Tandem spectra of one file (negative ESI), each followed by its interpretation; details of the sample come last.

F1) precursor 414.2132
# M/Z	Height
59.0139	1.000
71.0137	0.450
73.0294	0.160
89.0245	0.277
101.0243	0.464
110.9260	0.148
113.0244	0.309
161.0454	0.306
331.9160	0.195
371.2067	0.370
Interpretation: Ion formula probably C20H32NO8-. (p = 0.83). Energy setting: 27.5.
Peak assignments: m/z 59.0139 C2H3O2-; m/z 71.0137 C3H3O2-; m/z 73.0294 C3H5O2-; m/z 89.0245 C3H5O3-; m/z 101.0243 C4H5O3-; m/z 113.0244 C5H5O3-; m/z 161.0454 C6H9O5-

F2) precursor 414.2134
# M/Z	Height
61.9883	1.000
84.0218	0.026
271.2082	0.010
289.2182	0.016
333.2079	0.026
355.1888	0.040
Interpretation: Ranked ion formulas (unconfirmed): C20H32NO8-, score 0.86. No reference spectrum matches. Energy setting: 27.5.

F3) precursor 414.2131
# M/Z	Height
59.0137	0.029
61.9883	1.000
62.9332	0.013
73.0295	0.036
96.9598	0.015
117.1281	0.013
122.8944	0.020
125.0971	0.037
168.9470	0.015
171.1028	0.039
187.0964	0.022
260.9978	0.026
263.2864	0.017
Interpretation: Ranked ion formulas (unconfirmed): C20H32NO8-, score 0.86. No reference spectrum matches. Energy setting: 27.5.

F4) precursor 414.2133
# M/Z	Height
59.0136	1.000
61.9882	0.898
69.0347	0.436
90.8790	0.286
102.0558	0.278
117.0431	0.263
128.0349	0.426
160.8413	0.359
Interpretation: Ion formula probably C20H32NO8-. (p = 0.74). Energy setting: 27.5.
Peak assignments: m/z 59.0136 C2H3O2-; m/z 69.0347 C4H5O-; m/z 102.0558 C4H8NO2-; m/z 128.0349 C5H6NO3-

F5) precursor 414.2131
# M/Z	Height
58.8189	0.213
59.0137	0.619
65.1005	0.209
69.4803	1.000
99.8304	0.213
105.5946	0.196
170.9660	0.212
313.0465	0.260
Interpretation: Ion formula probably C20H32NO8-. Some main peaks are unassigned, so the spectrum may be mixed. Energy setting: 27.5.

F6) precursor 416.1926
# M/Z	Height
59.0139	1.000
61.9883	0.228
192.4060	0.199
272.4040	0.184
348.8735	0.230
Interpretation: Composition C19H30NO9-; not identified further. (p = 0.90). Energy setting: 27.5.
Peak assignments: m/z 59.0139 C2H3O2-

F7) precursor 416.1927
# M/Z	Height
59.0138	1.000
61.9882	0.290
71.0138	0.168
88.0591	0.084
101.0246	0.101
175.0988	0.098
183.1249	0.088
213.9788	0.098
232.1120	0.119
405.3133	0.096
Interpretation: Ion formula probably C19H30NO9-. (p = 0.74). Energy setting: 27.5.
Peak assignments: m/z 59.0138 C2H3O2-; m/z 71.0138 C3H3O2-; m/z 101.0246 C4H5O3-; m/z 175.0988 C8H15O4-

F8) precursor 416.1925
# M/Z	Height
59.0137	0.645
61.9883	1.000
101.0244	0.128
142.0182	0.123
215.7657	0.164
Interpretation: Ion formula probably C19H30NO9-. (p = 0.52). Energy setting: 27.5.
Peak assignments: m/z 59.0137 C2H3O2-; m/z 101.0244 C4H5O3-

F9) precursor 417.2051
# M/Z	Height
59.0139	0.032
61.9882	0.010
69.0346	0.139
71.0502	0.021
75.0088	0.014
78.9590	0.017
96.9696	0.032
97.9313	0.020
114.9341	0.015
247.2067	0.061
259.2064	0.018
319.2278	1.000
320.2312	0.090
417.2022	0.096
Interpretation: Precursor loses H3PO4 to 319.2278. Ranked ion formulas (unconfirmed): C20H34O7P-, score 0.84. The first would be C20H35O7P as [M-H]-. Assuming C20H34O7P-: assigned ions: 319.2278 C20H31O3-, 247.2067 C17H27O-, 69.0346 C4H5O-. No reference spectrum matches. Energy setting: 27.5.

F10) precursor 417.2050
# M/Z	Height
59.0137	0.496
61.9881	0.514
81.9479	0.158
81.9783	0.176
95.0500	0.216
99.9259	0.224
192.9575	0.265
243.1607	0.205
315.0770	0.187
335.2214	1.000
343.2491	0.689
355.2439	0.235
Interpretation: By mass alone: 95.0500 C6H7O-, 59.0137 C2H3O2-. No confident formula. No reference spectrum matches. Energy setting: 27.5.

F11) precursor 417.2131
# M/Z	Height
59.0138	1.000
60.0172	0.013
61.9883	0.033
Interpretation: Ion formula probably C20H33O9-. (p = 0.89). Energy setting: 27.5.
Peak assignments: m/z 59.0138 C2H3O2-

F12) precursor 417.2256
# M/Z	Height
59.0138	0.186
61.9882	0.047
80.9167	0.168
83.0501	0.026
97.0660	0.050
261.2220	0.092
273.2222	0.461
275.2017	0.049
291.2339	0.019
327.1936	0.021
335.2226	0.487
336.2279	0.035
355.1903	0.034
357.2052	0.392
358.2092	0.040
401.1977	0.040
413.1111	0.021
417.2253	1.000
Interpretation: Precursor loses C2H4O2 to 357.2052. By mass alone: 97.0660 C6H9O-, 83.0501 C5H7O-, 59.0138 C2H3O2-. Ranked ion formulas (unconfirmed): C22H32F3O4-, score 0.09. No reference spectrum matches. Energy setting: 27.5.

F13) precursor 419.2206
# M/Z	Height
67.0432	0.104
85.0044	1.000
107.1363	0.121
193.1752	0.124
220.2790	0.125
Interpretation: No confident formula. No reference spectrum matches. Energy setting: 27.5.

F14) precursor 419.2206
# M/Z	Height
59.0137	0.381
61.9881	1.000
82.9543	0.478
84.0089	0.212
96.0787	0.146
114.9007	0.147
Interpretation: By mass alone: 84.0089 C3H2NO2-, 59.0137 C2H3O2-. No confident formula. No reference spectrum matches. Energy setting: 27.5.

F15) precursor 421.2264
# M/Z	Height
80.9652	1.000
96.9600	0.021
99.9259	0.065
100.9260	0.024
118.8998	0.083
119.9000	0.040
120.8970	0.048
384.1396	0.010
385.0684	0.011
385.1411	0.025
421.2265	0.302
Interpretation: Ranked ion formulas (unconfirmed): C20H37O7S-, score 0.34. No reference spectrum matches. Energy setting: 27.5.

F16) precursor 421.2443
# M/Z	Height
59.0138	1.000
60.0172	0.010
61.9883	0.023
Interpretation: Ion formula probably C20H37O9-. (p = 0.54). Energy setting: 27.5.
Peak assignments: m/z 59.0138 C2H3O2-

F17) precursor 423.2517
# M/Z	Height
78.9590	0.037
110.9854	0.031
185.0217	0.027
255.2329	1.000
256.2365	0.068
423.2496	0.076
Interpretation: [M-H]- of C20H41O7P; a weak lead is CCCCCCCCCCCCCCCC(=O)OCC(O)COP(=O)(O)OC or something close to it. Likely class: Glycerophospholipids. (p = 0.56). Energy setting: 27.5.
Candidates for C20H41O7P [M-H]-, with the chance of each: CCCCCCCCCCCCCCCC(=O)OCC(O)COP(=O)(O)OC 0.56; CCCCCCCCCCCCCCCC(=O)OC(CO)COP(=O)(O)OC (in silico) 0.04; (2-methoxy-3-phosphonooxypropyl) hexadecanoate, CCCCCCCCCCCCCCCC(=O)OCC(COP(=O)(O)O)OC 0.04; something else 0.36
Peak assignments: m/z 255.2329 C16H31O2- loss of C4H9O5P; m/z 423.2496 C20H40O7P- precursor

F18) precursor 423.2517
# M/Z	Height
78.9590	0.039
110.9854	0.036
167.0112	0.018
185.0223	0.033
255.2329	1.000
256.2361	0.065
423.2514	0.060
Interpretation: [M-H]- of C20H41O7P; a weak lead is CCCCCCCCCCCCCCCC(=O)OCC(O)COP(=O)(O)OC or something close to it. (p = 0.56). Energy setting: 27.5.
Candidates for C20H41O7P [M-H]-, with the chance of each: CCCCCCCCCCCCCCCC(=O)OCC(O)COP(=O)(O)OC 0.56; CCCCCCCCCCCCCCCC(=O)OC(CO)COP(=O)(O)OC (in silico) 0.04; (2-methoxy-3-phosphonooxypropyl) hexadecanoate, CCCCCCCCCCCCCCCC(=O)OCC(COP(=O)(O)O)OC 0.04; something else 0.36
Peak assignments: m/z 255.2329 C16H31O2- loss of C4H9O5P; m/z 423.2514 C20H40O7P- precursor

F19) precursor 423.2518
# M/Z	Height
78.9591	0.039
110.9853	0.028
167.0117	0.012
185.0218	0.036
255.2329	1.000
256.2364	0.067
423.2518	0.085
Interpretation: [M-H]- of C20H41O7P; a weak lead is CCCCCCCCCCCCCCCC(=O)OCC(O)COP(=O)(O)OC or something close to it. (p = 0.56). Energy setting: 27.5.
Candidates for C20H41O7P [M-H]-, with the chance of each: CCCCCCCCCCCCCCCC(=O)OCC(O)COP(=O)(O)OC 0.56; CCCCCCCCCCCCCCCC(=O)OC(CO)COP(=O)(O)OC (in silico) 0.04; (2-methoxy-3-phosphonooxypropyl) hexadecanoate, CCCCCCCCCCCCCCCC(=O)OCC(COP(=O)(O)O)OC 0.04; something else 0.36
Peak assignments: m/z 255.2329 C16H31O2- loss of C4H9O5P; m/z 423.2518 C20H40O7P- precursor

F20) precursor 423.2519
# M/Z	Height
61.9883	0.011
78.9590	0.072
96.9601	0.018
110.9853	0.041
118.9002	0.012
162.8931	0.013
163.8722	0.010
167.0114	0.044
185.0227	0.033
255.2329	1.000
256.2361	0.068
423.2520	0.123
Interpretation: [M-H]- of C20H41O7P; a weak lead is CCCCCCCCCCCCCCCC(=O)OCC(O)COP(=O)(O)OC or something close to it. (p = 0.56). Energy setting: 27.5.
Candidates for C20H41O7P [M-H]-, with the chance of each: CCCCCCCCCCCCCCCC(=O)OCC(O)COP(=O)(O)OC 0.56; CCCCCCCCCCCCCCCC(=O)OC(CO)COP(=O)(O)OC (in silico) 0.04; (2-methoxy-3-phosphonooxypropyl) hexadecanoate, CCCCCCCCCCCCCCCC(=O)OCC(COP(=O)(O)O)OC 0.04; something else 0.36
Peak assignments: m/z 78.9590 O3P-; m/z 110.9853 CH4O4P-; m/z 167.0114 C4H8O5P-; m/z 255.2329 C16H31O2- loss of C4H9O5P; m/z 423.2520 C20H40O7P- precursor

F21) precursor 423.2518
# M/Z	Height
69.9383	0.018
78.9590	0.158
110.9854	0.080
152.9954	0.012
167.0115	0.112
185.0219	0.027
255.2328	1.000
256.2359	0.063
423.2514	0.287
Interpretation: [M-H]- of C20H41O7P; a weak lead is CCCCCCCCCCCCCCCC(=O)OCC(O)COP(=O)(O)OC or something close to it. Likely class: Glycerophospholipids. (p = 0.56). Energy setting: 27.5.
Candidates for C20H41O7P [M-H]-, with the chance of each: CCCCCCCCCCCCCCCC(=O)OCC(O)COP(=O)(O)OC 0.56; CCCCCCCCCCCCCCCC(=O)OC(CO)COP(=O)(O)OC (in silico) 0.04; (2-methoxy-3-phosphonooxypropyl) hexadecanoate, CCCCCCCCCCCCCCCC(=O)OCC(COP(=O)(O)O)OC 0.04; something else 0.36
Peak assignments: m/z 78.9590 O3P-; m/z 110.9854 CH4O4P-; m/z 167.0115 C4H8O5P-; m/z 255.2328 C16H31O2- loss of C4H9O5P; m/z 423.2514 C20H40O7P- precursor

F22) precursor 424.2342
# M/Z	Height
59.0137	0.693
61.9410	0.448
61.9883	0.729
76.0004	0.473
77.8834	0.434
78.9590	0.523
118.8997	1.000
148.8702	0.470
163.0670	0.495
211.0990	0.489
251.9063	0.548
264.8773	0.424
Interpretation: Ion formula probably C22H34NO7-. Some main peaks are unassigned, so the spectrum may be mixed. Energy setting: 27.5.

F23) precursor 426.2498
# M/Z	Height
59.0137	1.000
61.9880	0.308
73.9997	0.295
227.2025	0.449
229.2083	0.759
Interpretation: Ion formula probably C22H36NO7-. (p = 0.89). Energy setting: 27.5.
Peak assignments: m/z 59.0137 C2H3O2-; m/z 227.2025 C14H27O2- loss of C8H9NO5

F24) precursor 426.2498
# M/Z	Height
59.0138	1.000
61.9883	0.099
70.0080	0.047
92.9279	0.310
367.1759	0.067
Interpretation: C22H36NO7-; most likely C22H37NO7 as [M-H]-. No structure assigned. (p = 0.76). Energy setting: 27.5.
Peak assignments: m/z 59.0138 C2H3O2-; m/z 367.1759 C19H27O7- loss of C3H9N

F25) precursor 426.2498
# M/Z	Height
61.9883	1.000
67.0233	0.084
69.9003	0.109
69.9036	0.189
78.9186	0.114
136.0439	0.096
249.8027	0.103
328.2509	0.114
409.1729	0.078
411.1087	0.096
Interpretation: Ion formula probably C22H36NO7-. (p = 0.86). Energy setting: 27.5.
Peak assignments: m/z 328.2509 C18H34NO4- loss of C4H2O3

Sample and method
Study organism: Sagittaria trifolia
Acquired on: Q Exactive
Dataset: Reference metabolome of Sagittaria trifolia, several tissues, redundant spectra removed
